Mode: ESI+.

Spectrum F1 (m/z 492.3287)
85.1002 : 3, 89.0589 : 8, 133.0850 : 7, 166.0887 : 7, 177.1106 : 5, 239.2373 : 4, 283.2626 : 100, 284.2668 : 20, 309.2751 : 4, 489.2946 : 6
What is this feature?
Ion formula probably C28H46NO6+. This scan alone may not settle the call. Confidence 0.71. Elutes at 7.3 min.
Peak formulas, by exact mass: 283.2626 C18H35O2+

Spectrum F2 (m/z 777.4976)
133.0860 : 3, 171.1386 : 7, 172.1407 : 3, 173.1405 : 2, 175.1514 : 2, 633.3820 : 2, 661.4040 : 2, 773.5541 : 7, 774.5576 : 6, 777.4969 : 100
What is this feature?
Ion formula probably C38H74NaO14+. This scan alone may not settle the call. Elutes at 7.0 min.

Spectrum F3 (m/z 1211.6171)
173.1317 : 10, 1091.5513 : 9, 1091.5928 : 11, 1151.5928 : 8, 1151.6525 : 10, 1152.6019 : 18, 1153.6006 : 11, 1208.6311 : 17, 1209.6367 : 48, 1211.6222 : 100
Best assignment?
Neutral losses: C2H4O2 to 1151.5928. By mass alone: 173.1317 C13H17+. Elutes at 7.1 min.

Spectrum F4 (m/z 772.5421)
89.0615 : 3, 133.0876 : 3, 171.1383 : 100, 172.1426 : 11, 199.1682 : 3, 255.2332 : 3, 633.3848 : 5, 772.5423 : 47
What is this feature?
[M+NH4]+ of C38H74O14, probably CCCCCCCC(=O)OCCOCCOCCOCCOCCOCCOCCOCCOCCOCCOCCOC(=O)CCCCCCC. Likely class: Glycerolipids. Confidence 0.71. Elutes at 7.0 min.
Peak formulas, by exact mass: 772.5423 C38H78NO14+ precursor; 171.1383 C10H19O2+ (piece *CCOC(=O)CCCCCCC)
Chance of each structure for C38H74O14 [M+NH4]+: 0.71 CCCCCCCC(=O)OCCOCCOCCOCCOCCOCCOCCOCCOCCOCCOCCOC(=O)CCCCCCC; 0.06 CCCCCCCC(=O)OCCOCCOCCOCCOCCOCCOCCOCCOCCOCCOCCOC(=O)C(CC)CCCC; 0.04 CCCCC(CC)C(=O)OCCOCCOCCOCCOCCOCCOCCOCCOCCOCCOCCOC(=O)C(CC)CCCC; 0.19 other

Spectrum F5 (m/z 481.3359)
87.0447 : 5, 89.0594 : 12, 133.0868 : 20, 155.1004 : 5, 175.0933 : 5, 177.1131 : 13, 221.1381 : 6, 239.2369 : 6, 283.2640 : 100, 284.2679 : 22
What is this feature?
By mass alone: 89.0594 C4H9O2+, 87.0447 C4H7O2+. Elutes at 7.3 min.

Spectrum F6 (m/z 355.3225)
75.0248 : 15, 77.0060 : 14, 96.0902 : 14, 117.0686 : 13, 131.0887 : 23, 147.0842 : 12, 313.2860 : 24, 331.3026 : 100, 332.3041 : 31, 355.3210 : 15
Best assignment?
Not annotated. Elutes at 7.4 min.

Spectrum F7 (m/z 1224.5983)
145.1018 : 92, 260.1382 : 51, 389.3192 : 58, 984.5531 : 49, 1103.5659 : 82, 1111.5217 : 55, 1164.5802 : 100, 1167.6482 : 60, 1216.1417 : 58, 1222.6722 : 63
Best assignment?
Ion formula probably C57H94NO27+. Elutes at 7.1 min.

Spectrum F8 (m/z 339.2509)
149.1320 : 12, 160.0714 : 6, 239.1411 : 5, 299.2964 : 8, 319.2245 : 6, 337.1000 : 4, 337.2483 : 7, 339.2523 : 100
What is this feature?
Ion formula probably C18H36NaO4+. This scan alone may not settle the call. Elutes at 7.0 min.

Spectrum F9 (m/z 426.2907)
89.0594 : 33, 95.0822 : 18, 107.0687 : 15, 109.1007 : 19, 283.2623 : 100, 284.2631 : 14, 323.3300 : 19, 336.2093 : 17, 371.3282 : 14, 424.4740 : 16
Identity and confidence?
By mass alone: 109.1007 C8H13+, 89.0594 C4H9O2+. Commonly read as 89.0594 (polyethylene glycol unit), though other structures fit. Elutes at 7.4 min.

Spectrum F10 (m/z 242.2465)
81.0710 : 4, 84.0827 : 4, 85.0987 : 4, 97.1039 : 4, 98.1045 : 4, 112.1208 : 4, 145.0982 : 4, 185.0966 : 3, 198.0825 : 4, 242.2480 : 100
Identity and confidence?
Ion formula probably C15H32NO+. This scan alone may not settle the call. Elutes at 7.5 min.

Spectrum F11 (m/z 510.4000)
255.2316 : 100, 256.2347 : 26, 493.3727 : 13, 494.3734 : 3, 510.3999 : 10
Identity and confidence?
[M+NH4]+ of C26H52O8; a weak lead is CCCCCCCCCCCCCC(=O)OCCOCCOCCOCCOCCOCCO or something close to it. Likely class: Fatty Acyls. Confidence 0.60. Elutes at 6.9 min.
Peak formulas, by exact mass: 510.3999 C26H56NO8+ precursor; 493.3727 C26H53O8+ (NH3 lost); 255.2316 C16H31O2+
Chance of each structure for C26H52O8 [M+NH4]+: 0.60 CCCCCCCCCCCCCC(=O)OCCOCCOCCOCCOCCOCCO; 0.40 other

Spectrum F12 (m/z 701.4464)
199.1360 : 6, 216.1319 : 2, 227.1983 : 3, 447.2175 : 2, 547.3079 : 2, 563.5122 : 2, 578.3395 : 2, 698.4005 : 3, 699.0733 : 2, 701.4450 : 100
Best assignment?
Ion formula probably C35H66NaO12+. Another ion of the same compound would help confirm this. Elutes at 7.0 min.

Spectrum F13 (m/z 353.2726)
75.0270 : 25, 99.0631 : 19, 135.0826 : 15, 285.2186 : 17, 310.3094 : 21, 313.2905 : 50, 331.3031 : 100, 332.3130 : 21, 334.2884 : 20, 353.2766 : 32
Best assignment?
No annotation. Elutes at 7.1 min.

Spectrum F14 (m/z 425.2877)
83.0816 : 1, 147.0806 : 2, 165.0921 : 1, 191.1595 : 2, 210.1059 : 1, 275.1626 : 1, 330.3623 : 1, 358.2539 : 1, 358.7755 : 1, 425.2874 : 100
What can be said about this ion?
Ion formula probably C22H42NaO6+. This scan alone may not settle the call. Elutes at 7.5 min.

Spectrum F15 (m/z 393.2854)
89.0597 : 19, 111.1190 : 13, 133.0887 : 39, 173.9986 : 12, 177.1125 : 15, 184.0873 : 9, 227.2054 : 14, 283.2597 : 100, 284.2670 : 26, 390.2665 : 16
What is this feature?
By mass alone: 89.0597 C4H9O2+. Commonly read as 89.0597 (polyethylene glycol unit), though other structures fit. Elutes at 7.4 min.

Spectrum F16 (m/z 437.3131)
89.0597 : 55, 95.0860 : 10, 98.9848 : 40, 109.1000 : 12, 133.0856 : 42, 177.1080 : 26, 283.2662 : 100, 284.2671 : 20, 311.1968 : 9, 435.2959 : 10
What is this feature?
By mass alone: 95.0860 C7H11+, 89.0597 C4H9O2+. Commonly read as 89.0597 (polyethylene glycol unit), though other structures fit. Elutes at 7.4 min.

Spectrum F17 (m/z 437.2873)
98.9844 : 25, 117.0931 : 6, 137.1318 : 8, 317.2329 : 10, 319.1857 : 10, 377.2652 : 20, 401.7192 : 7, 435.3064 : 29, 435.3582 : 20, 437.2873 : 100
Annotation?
Ion formula probably C23H42NaO6+. This scan alone may not settle the call. Elutes at 7.3 min.

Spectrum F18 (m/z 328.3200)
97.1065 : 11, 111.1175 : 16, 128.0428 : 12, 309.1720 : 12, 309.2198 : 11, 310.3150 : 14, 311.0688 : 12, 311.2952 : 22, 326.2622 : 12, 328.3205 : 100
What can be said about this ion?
Ion formula C20H42NO2+; adduct and structure open. Elutes at 7.4 min.

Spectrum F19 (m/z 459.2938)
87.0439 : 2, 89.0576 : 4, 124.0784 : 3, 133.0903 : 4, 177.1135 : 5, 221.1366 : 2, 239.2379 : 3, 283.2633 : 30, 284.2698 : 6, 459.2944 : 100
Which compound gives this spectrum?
Ion formula probably C24H43O8+. This scan alone may not settle the call. Confidence 0.79. Elutes at 7.4 min.
Peak formulas, by exact mass: 459.2944 C24H43O8+ precursor; 283.2633 C18H35O2+; 239.2379 C16H31O+; 221.1366 C10H21O5+; 87.0439 C4H7O2+

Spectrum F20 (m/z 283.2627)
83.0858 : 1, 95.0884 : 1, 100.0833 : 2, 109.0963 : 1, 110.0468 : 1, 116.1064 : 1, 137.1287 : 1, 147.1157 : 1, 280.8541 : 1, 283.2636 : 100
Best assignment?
Ion C18H35O2+, likely [M+H]+ of C18H34O2; structure open. Elutes at 7.5 min.

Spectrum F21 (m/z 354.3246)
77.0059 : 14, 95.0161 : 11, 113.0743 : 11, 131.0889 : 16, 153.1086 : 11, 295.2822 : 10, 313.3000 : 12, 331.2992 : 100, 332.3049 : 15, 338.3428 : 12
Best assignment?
Unknown. Elutes at 7.3 min.

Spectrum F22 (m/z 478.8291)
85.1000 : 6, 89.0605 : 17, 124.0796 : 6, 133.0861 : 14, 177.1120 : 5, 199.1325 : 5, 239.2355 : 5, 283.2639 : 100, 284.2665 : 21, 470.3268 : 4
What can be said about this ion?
By mass alone: 133.0861 C6H13O3+, 89.0605 C4H9O2+, 85.1000 C6H13+. Commonly read as 89.0605 (polyethylene glycol unit), though other structures fit. Elutes at 7.3 min.

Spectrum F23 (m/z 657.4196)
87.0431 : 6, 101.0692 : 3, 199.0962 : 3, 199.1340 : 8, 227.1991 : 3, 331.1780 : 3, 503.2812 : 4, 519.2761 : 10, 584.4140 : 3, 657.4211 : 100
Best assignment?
By mass alone: 87.0431 C4H7O2+. Elutes at 7.0 min.

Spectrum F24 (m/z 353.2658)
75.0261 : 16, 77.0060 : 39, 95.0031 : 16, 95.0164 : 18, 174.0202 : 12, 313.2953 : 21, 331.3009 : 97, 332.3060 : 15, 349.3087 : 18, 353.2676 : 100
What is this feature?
Ion formula probably C19H38NaO4+. Another ion of the same compound would help confirm this. Much of the strong signal is not assigned to this ion. Elutes at 7.2 min.

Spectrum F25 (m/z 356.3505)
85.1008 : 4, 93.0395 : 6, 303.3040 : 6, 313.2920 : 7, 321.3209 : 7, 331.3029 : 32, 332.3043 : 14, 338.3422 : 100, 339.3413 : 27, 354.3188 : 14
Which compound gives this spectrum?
Ion formula probably C22H46NO2+. Confidence 0.61. Elutes at 7.1 min.
Peak formulas, by exact mass: 338.3422 C22H44NO+ (H2O lost); 303.3040 C22H39+ (2 H2O + NH3 lost); 85.1008 C6H13+

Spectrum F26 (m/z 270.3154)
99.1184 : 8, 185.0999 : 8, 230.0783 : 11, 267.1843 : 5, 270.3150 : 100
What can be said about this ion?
Ion formula C18H40N+; adduct and structure open. Elutes at 7.1 min.

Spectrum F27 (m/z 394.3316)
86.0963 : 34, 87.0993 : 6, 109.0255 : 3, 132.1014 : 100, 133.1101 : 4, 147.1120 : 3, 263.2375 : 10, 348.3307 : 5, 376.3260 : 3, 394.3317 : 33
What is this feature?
Tentatively the lipid FA 18:2 amide of leucine (C24H43NO3, [M+H]+). This scan alone may not settle the call. Confidence 0.69. Elutes at 7.3 min.
Peak formulas, by exact mass: 394.3317 C24H44NO3+ precursor; 263.2375 C18H31O+; 132.1014 C6H14NO2+; 86.0963 C5H12N+

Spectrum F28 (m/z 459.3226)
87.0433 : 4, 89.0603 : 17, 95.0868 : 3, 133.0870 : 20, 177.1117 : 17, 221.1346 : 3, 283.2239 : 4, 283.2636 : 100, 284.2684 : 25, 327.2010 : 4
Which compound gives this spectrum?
Ion formula probably C27H43N2O4+. This scan alone may not settle the call. Confidence 0.69. Elutes at 7.3 min.
Peak formulas, by exact mass: 283.2636 C18H35O2+

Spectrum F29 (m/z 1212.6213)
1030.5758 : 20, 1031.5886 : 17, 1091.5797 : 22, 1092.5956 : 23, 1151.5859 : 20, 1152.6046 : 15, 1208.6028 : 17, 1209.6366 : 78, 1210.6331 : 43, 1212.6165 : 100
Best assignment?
Not annotated. Elutes at 7.2 min.

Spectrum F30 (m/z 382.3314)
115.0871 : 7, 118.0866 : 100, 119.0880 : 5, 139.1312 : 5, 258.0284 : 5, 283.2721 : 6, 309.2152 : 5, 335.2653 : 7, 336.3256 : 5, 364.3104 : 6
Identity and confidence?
Tentatively the lipid FA 18:1 amide of valine (C23H43NO3, [M+H]+). This scan alone may not settle the call. Confidence 0.69. Elutes at 7.4 min.
Peak formulas, by exact mass: 336.3256 C22H42NO+ (CH2O2 lost); 118.0866 C5H12NO2+

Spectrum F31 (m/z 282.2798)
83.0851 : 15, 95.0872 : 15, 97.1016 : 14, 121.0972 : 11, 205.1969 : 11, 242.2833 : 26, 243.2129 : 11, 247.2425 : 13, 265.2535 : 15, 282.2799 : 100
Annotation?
Tentatively the lipid FA 18:1 amide (C18H35NO, [M+H]+). Elutes at 7.2 min.

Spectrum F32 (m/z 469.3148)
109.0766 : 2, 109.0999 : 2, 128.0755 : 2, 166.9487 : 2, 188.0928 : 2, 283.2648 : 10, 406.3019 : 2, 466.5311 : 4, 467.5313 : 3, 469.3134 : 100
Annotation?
Ion formula probably C26H45O7+. This scan alone may not settle the call. Elutes at 7.5 min.

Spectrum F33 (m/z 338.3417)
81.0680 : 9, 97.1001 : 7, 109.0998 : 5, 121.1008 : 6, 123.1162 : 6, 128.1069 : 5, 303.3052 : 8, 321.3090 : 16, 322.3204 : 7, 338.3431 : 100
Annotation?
Ion formula C22H44NO+; adduct and structure open. Elutes at 7.1 min.

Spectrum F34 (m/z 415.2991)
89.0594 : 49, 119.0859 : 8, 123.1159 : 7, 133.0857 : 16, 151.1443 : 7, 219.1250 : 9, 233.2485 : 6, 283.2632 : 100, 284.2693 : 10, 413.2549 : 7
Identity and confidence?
By mass alone: 123.1159 C9H15+, 119.0859 C9H11+, 89.0594 C4H9O2+. Commonly read as 89.0594 (polyethylene glycol unit), though other structures fit. Elutes at 7.4 min.

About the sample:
Sample origin: Homo sapiens
Acquired on: maXis
Study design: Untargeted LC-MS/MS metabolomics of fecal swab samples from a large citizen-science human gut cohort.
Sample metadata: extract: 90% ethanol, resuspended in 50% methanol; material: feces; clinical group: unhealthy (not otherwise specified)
Title: AmericanGut3K dataset
